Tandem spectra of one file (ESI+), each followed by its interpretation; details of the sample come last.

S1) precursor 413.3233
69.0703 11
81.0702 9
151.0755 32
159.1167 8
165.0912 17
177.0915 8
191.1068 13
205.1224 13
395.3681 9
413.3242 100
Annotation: Tentative composition C22H46NaO5+. This ion alone may not settle the call. Retention 379 s.

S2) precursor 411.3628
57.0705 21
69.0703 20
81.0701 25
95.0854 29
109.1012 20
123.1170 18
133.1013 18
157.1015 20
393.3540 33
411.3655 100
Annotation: Fragments with one fitting formula: 157.1015 C12H13+, 133.1013 C10H13+, 123.1170 C9H15+, 109.1012 C8H13+, 95.0854 C7H11+, 81.0701 C6H9+, 69.0703 C5H9+, 57.0705 C4H9+. No formula scored well. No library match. Retention 396 s.

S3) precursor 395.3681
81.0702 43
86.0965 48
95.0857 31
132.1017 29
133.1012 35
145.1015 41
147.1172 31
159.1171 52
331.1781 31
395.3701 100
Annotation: Fragments with one fitting formula: 159.1171 C12H15+, 147.1172 C11H15+, 145.1015 C11H13+, 133.1012 C10H13+, 132.1017 C6H14NO2+, 95.0857 C7H11+, 86.0965 C5H12N+, 81.0702 C6H9+. Commonly read as 86.0965 (leucine or isoleucine immonium), though other structures fit. No formula scored well. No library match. Retention 403 s.

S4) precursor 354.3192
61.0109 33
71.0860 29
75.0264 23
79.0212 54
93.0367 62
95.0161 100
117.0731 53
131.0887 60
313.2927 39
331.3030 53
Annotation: Fragments with one fitting formula: 71.0860 C5H11+. No formula scored well. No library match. Retention 419 s.

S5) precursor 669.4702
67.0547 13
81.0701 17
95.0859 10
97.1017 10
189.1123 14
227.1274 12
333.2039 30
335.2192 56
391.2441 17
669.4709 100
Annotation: Tentative composition C39H66NaO7+. Retention 431 s.
Peaks:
  669.4709 = C39H66NaO7+ (precursor)
  335.2192 = C18H32NaO4+
  333.2039 = C18H30NaO4+
  227.1274 = C12H19O4+
  189.1123 = C9H17O4+
  97.1017 = C7H13+
  95.0859 = C7H11+
  81.0701 = C6H9+
  67.0547 = C5H7+

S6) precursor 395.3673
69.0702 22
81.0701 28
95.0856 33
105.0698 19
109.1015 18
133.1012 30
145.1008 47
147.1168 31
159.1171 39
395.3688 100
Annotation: Likely formula C29H50O2 ([M+H-2H2O]+, ion C29H47+). Retention 458 s.
Peaks:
  395.3688 = C29H47+ (precursor)
  159.1171 = C12H15+
  147.1168 = C11H15+
  145.1008 = C11H13+
  133.1012 = C10H13+
  109.1015 = C8H13+
  105.0698 = C8H9+
  95.0856 = C7H11+
  81.0701 = C6H9+
  69.0702 = C5H9+

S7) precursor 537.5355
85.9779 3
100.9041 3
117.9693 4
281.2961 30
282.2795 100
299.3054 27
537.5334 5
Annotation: Likely N-[2-(hexadecanoylamino)ethyl]hexadecanamide, CCCCCCCCCCCCCCCC(=O)NCCNC(=O)CCCCCCCCCCCCCCC or a close isomer (C34H68N2O2, [M+H]+). Retention 581 s.
Candidates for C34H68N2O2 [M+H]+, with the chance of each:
  N-[2-(hexadecanoylamino)ethyl]hexadecanamide, CCCCCCCCCCCCCCCC(=O)NCCNC(=O)CCCCCCCCCCCCCCC (0.73)
  2-hexyl-N-[2-(2-hexyldecanoylamino)ethyl]decanamide, CCCCCCCCC(CCCCCC)C(=O)NCCNC(=O)C(CCCCCC)CCCCCCCC (0.04)
  none of these (0.23)
Peaks:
  537.5334 = C34H69N2O2+ (precursor)
  299.3054 = C18H39N2O+
  282.2795 = C18H36NO+
  281.2961 = C18H37N2+

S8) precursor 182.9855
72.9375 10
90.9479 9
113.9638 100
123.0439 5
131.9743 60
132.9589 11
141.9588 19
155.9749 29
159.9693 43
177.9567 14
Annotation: Reads as inorganic or metal-containing ion. Retention 632 s.

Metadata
Source: Homo sapiens
Mass spectrometer: Q Exactive
Method: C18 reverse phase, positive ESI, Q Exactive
Clinical group: Staphylococcus aureus device infection
Time: day 2
Treatment: bacteriophage therapy with antibiotics
Material: feces swab
Extract: ethanol-water (9:1)
Study: Bacteriophage
Keywords: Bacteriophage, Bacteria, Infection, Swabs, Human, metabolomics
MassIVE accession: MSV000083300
